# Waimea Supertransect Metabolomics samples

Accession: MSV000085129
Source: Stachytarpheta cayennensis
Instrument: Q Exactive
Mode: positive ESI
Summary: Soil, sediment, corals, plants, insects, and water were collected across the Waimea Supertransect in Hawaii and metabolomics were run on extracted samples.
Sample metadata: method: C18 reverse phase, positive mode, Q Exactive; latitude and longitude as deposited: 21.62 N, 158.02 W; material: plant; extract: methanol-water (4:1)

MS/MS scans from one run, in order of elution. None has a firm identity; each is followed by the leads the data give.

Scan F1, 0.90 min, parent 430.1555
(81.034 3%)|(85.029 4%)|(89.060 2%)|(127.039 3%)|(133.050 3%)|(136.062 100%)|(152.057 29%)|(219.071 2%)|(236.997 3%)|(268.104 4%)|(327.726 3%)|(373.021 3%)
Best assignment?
[M+H]+ of C16H23N5O9; a weak lead is Nc1ncnc2c1ncn2C1OC(CO)C(OC2OC(CO)C(O)C(O)C2O)C1O or something close to it. Confidence 0.51.
Peak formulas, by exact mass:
85.029: C4H5O2+
136.062: C5H6N5+
152.057: C5H6N5O+
Chance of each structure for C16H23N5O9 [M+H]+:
Nc1ncnc2c1ncn2C1OC(CO)C(OC2OC(CO)C(O)C(O)C2O)C1O: 0.24
Nc1ncnc2c1ncn2C1OC(COC2OC(CO)C(O)C(O)C2O)C(O)C1O (in silico): 0.07
other: 0.69

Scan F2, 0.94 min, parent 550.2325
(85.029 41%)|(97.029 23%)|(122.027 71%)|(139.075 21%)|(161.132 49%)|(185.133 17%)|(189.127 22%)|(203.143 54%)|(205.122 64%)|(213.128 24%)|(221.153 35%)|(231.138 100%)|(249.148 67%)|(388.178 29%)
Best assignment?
Small ions: 161.132 C12H17+, 97.029 C5H5O2+, 85.029 C4H5O2+. No formula scored well. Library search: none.

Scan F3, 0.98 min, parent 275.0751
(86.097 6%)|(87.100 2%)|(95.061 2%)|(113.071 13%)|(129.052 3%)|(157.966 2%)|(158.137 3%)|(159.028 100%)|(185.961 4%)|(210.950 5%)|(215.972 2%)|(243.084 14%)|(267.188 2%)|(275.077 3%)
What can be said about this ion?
[M+Na]+ of C10H12N4O4; a weak lead is Deoxyinosine, O=c1[nH]cnc2c1ncn2C1CC(O)C(CO)O1 or something close to it. Confidence 0.56.
Peak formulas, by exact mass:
113.071: C5H9N2O+
159.028: C5H4N4NaO+
275.077: C10H12N4NaO4+ precursor
Chance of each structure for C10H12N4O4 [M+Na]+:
Deoxyinosine, O=c1[nH]cnc2c1ncn2C1CC(O)C(CO)O1: 0.37
1-[4-hydroxy-5-(hydroxymethyl)oxolan-2-yl]-7H-purin-6-one, O=c1c2[nH]cnc2ncn1C1CC(O)C(CO)O1: 0.04
other: 0.59

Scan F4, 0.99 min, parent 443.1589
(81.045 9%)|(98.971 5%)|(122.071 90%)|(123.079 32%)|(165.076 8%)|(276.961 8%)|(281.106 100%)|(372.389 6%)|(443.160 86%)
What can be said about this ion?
Best ion formula, uncertain: C18H27N4O7S+. Confidence 0.67.
Peak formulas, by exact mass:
81.045: C4H5N2+
122.071: C6H8N3+
123.079: C6H9N3+•
165.076: C6H13O5+
281.106: C12H17N4O2S+
443.160: C18H27N4O7S+ precursor
Chance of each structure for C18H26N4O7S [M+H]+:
Cc1ncc(Cn2c(C)c(CCOC3OC(CO)C(O)C(O)C3O)sc2=O)c(N)n1 (in silico): 0.17
other: 0.83

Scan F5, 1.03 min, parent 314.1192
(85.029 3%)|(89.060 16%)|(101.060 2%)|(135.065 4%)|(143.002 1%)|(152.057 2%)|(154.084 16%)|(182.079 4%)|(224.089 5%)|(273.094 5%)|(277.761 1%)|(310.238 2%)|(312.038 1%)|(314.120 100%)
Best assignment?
Small ions: 101.060 C5H9O2+, 89.060 C4H9O2+. No formula scored well. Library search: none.

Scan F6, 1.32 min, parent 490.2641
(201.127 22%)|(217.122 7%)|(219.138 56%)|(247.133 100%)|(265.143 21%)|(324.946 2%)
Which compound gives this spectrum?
Best ion formula, uncertain: C23H40NO10+. Confidence 0.75.
Peak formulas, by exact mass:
201.127: C14H17O+
217.122: C14H17O2+
219.138: C14H19O2+
247.133: C15H19O3+
265.143: C15H21O4+

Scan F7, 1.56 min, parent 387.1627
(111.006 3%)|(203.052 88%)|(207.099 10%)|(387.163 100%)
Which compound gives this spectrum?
Best ion formula, uncertain: C16H28NaO9+. Confidence 0.88.
Peak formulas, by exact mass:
203.052: C6H12NaO6+
207.099: C10H16NaO3+
387.163: C16H28NaO9+ precursor

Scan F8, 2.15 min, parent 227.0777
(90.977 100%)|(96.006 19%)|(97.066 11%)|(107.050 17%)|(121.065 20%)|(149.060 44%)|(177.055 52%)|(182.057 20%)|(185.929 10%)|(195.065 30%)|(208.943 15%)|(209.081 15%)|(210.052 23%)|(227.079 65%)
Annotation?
The ion is C11H12N2NaO2+.

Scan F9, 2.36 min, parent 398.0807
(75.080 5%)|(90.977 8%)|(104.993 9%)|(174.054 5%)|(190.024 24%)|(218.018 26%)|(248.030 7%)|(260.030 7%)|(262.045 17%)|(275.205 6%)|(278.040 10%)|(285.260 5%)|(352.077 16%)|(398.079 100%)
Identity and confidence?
Mass differences fit CH2O2 to 352.077, C6H12O6 to 218.018. Small ions: 75.080 C4H11O+. No formula scored well. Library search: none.

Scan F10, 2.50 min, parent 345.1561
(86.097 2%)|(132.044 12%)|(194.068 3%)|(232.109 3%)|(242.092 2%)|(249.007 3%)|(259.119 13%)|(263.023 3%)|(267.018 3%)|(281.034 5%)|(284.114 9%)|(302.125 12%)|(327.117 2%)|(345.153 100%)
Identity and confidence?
No formula scored well. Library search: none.

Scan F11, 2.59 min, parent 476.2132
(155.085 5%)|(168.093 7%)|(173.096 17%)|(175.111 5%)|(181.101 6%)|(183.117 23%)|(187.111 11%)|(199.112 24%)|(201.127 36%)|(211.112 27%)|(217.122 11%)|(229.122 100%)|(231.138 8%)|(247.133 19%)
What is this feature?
Candidate ion formulas, none certain: C21H34NO11+ 0.37. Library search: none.

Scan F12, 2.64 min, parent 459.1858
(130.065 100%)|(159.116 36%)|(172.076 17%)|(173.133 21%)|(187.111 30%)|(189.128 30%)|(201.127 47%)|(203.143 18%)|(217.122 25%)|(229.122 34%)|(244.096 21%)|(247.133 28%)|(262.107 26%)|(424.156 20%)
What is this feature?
Best ion formula, uncertain: C21H31O11+. Confidence 0.62.
Peak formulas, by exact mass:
159.116: C12H15+
173.133: C13H17+
187.111: C13H15O+
189.128: C13H17O+
201.127: C14H17O+
203.143: C14H19O+
217.122: C14H17O2+
229.122: C15H17O2+
247.133: C15H19O3+

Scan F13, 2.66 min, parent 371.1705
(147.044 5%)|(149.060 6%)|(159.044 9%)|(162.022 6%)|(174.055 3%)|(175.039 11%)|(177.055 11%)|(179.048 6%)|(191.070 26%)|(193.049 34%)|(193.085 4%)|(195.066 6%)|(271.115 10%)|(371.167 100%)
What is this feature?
Candidate ion formulas, none certain: C18H27O8+ 0.17. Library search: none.

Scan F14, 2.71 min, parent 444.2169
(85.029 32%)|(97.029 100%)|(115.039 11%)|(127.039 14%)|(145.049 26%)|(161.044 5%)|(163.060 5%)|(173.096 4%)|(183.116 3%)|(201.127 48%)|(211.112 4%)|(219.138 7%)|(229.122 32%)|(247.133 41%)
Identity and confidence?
Candidate ion formulas, none certain: C28H30NO4+ 0.78. If C28H30NO4+: assigned ions: 247.133 C15H19O3+, 229.122 C15H17O2+, 219.138 C14H19O2+, 201.127 C14H17O+, 145.049 C6H9O4+, 127.039 C6H7O3+, 115.039 C5H7O3+, 97.029 C5H5O2+, 85.029 C4H5O2+. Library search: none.

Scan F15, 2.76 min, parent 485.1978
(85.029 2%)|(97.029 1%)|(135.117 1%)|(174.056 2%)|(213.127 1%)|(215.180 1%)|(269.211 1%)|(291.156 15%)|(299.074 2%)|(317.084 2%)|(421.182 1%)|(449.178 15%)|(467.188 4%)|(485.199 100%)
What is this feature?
C21H34NaO11+; most likely C21H34O11 as [M+Na]+. No structure assigned. Confidence 0.71.
Peak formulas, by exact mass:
85.029: C4H5O2+
97.029: C5H5O2+
135.117: C10H15+
213.127: C15H17O+
215.180: C16H23+
269.211: C16H29O3+
291.156: C15H24NaO4+
299.074: C11H16NaO8+
317.084: C11H18NaO9+
467.188: C21H32NaO10+
485.199: C21H34NaO11+ precursor

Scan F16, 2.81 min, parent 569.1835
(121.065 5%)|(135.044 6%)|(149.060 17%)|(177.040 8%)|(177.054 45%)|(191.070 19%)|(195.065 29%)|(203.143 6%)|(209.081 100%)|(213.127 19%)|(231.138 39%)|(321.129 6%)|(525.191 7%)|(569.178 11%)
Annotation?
No formula scored well. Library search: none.

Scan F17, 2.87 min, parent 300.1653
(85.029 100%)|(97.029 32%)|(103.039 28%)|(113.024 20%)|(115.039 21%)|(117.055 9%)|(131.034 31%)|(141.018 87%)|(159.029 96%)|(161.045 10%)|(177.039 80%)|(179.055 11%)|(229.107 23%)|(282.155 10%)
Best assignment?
Small ions: 97.029 C5H5O2+, 85.029 C4H5O2+. No formula scored well. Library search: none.

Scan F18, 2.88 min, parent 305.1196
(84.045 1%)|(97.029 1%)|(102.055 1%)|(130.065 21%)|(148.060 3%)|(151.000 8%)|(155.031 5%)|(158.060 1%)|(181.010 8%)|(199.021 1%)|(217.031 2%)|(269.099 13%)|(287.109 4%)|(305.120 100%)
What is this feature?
Mass differences fit H2O to 287.109, 2 H2O to 269.099. No formula scored well. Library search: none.

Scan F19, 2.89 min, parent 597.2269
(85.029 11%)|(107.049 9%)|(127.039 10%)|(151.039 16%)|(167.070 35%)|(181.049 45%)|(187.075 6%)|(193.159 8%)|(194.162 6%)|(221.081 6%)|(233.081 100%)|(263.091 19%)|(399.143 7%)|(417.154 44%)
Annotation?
Small ions: 127.039 C6H7O3+, 107.049 C7H7O+, 85.029 C4H5O2+. No formula scored well. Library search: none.

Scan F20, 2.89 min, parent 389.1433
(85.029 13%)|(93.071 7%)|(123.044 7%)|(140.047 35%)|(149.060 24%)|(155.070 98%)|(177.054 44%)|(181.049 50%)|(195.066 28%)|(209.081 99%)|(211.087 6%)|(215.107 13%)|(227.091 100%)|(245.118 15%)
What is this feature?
[M+H]+ of C17H24O10; a weak lead is COc1cc(C(=O)CCOC2OC(CO)C(O)C(O)C2O)cc(OC)c1O or something close to it. Confidence 0.51.
Peak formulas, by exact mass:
85.029: C4H5O2+
93.071: C7H9+
123.044: C7H7O2+
140.047: C7H8O3+•
149.060: C9H9O2+
155.070: C8H11O3+
177.054: C10H9O3+
181.049: C9H9O4+
195.066: C10H11O4+
209.081: C11H13O4+
215.107: C14H15O2+
227.091: C11H15O5+
245.118: C15H17O3+
Chance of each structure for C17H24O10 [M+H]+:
COc1cc(C(=O)CCOC2OC(CO)C(O)C(O)C2O)cc(OC)c1O: 0.21
other: 0.79

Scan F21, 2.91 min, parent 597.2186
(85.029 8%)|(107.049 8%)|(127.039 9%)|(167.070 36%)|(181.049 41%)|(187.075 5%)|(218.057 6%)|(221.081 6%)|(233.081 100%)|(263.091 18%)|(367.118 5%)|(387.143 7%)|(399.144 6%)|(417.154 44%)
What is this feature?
[M+H]+ of C28H36O14; a weak lead is COc1cc(C(=O)C2COC(c3cc(OC)c(OC4OC(CO)C(O)C(O)C4O)c(OC)c3)C2CO)cc(OC)c1O or something close to it. Confidence 0.51.
Peak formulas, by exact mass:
85.029: C4H5O2+
107.049: C7H7O+
127.039: C6H7O3+
167.070: C9H11O3+
181.049: C9H9O4+
187.075: C12H11O2+
221.081: C12H13O4+
233.081: C13H13O4+
263.091: C14H15O5+
387.143: C21H23O7+
399.144: C22H23O7+
417.154: C22H25O8+

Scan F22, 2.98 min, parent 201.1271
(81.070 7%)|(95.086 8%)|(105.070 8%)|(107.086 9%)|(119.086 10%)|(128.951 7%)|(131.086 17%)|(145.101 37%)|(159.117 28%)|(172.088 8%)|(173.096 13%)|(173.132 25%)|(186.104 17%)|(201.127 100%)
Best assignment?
The ion is C14H17O+. A better scan would help confirm this. Confidence 0.97.
Peak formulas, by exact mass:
81.070: C6H9+
95.086: C7H11+
105.070: C8H9+
107.086: C8H11+
119.086: C9H11+
131.086: C10H11+
145.101: C11H13+
159.117: C12H15+
172.088: C12H12O+•
173.096: C12H13O+
173.132: C13H17+
186.104: C13H14O+•
201.127: C14H17O+ precursor

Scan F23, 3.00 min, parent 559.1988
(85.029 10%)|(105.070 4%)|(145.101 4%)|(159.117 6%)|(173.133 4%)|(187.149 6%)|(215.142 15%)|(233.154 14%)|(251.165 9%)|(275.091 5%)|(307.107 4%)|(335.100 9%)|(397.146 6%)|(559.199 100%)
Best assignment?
Mass differences fit C6H10O5 to 397.146. Small ions: 173.133 C13H17+, 159.117 C12H15+, 105.070 C8H9+, 85.029 C4H5O2+. No formula scored well. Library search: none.

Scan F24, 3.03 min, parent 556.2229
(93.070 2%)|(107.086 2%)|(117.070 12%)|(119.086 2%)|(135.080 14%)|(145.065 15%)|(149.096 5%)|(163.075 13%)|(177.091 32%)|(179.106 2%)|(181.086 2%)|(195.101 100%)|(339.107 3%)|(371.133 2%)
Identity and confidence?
Best ion formula, uncertain: C22H38NO15+. A better scan would help confirm this. Confidence 0.74.
Peak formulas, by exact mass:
117.070: C9H9+
135.080: C9H11O+
145.065: C10H9O+
149.096: C10H13O+
163.075: C10H11O2+
177.091: C11H13O2+
195.101: C11H15O3+

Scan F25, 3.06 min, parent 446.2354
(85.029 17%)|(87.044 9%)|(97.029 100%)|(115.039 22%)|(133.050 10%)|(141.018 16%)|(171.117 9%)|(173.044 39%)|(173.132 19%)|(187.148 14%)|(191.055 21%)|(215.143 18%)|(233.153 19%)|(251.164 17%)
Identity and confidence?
Small ions: 173.132 C13H17+, 171.117 C13H15+, 133.050 C5H9O4+, 115.039 C5H7O3+, 97.029 C5H5O2+, 87.044 C4H7O2+, 85.029 C4H5O2+. No formula scored well. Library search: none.

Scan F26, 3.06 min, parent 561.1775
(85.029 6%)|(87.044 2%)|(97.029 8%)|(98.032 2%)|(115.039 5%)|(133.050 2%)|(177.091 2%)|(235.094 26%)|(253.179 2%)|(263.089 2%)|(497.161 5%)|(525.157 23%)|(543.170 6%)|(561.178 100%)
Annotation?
Mass differences fit 2 H2O to 525.157, CH2O2 + H2O to 497.161. Small ions: 133.050 C5H9O4+, 115.039 C5H7O3+, 97.029 C5H5O2+, 87.044 C4H7O2+, 85.029 C4H5O2+. No formula scored well. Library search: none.

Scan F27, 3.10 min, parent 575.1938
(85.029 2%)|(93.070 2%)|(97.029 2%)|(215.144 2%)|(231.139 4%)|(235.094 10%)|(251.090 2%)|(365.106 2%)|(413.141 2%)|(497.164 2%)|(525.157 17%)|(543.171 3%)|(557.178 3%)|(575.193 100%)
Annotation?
Best ion formula, uncertain: C23H36NaO15+. Confidence 0.78.
Peak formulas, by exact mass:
85.029: C4H5O2+
93.070: C7H9+
97.029: C5H5O2+
215.144: C15H19O+
231.139: C15H19O2+
235.094: C11H16NaO4+
251.090: C11H16NaO5+
365.106: C12H22NaO11+
413.141: C17H26NaO10+
497.164: C21H30NaO12+
543.171: C22H32NaO14+
575.193: C23H36NaO15+ precursor

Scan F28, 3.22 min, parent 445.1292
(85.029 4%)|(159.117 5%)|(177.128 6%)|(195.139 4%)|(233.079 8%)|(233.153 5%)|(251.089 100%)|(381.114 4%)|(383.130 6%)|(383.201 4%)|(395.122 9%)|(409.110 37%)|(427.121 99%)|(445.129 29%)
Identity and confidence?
Mass differences fit H2O to 427.121. Small ions: 159.117 C12H15+. No formula scored well. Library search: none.

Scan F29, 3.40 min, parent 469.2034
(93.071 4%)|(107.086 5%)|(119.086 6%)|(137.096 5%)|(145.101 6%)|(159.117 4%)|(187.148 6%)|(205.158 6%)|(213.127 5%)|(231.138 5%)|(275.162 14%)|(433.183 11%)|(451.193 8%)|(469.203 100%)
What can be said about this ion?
C21H34NaO10+; most likely C21H34O10 as [M+Na]+. No structure assigned. A better scan would help confirm this. Confidence 0.90.
Peak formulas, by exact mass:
93.071: C7H9+
107.086: C8H11+
119.086: C9H11+
137.096: C9H13O+
145.101: C11H13+
159.117: C12H15+
187.148: C14H19+
205.158: C14H21O+
213.127: C15H17O+
231.138: C15H19O2+
275.162: C15H24NaO3+
451.193: C21H32NaO9+
469.203: C21H34NaO10+ precursor
